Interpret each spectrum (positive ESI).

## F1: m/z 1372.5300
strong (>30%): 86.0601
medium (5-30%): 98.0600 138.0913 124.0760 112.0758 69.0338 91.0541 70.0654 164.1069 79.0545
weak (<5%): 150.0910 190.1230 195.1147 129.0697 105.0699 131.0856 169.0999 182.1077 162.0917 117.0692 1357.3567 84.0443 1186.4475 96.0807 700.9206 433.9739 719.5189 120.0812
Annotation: Small ions: 138.0913 C8H12NO+, 124.0760 C7H10NO+, 112.0758 C6H10NO+, 98.0600 C5H8NO+, 91.0541 C7H7+, 86.0601 C4H8NO+, 79.0545 C6H7+, 70.0654 C4H8N+, 69.0338 C4H5O+. tR 3.0 min.

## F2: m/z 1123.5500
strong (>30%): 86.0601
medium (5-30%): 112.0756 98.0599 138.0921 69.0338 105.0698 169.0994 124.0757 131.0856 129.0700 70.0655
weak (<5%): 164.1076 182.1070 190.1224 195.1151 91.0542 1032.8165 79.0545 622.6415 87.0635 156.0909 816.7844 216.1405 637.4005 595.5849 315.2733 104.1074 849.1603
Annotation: Small ions: 138.0921 C8H12NO+, 131.0856 C10H11+, 129.0700 C10H9+, 124.0757 C7H10NO+, 112.0756 C6H10NO+, 105.0698 C8H9+, 98.0599 C5H8NO+, 86.0601 C4H8NO+, 70.0655 C4H8N+, 69.0338 C4H5O+. tR 3.1 min.

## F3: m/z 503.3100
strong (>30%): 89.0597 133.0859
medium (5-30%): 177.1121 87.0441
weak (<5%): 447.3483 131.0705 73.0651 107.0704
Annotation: Small ions: 89.0597 C4H9O2+, 87.0441 C4H7O2+. Tentative formulas, best first: C28H43N2O6+, score 0.11. tR 3.0 min.

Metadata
Source given for the study: environmental samples
Acquired on: Q Exactive
Preparation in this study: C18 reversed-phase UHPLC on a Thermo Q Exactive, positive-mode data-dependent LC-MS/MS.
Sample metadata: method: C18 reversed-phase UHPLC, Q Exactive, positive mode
Data set: EMP 500 Metabolomics
Accession: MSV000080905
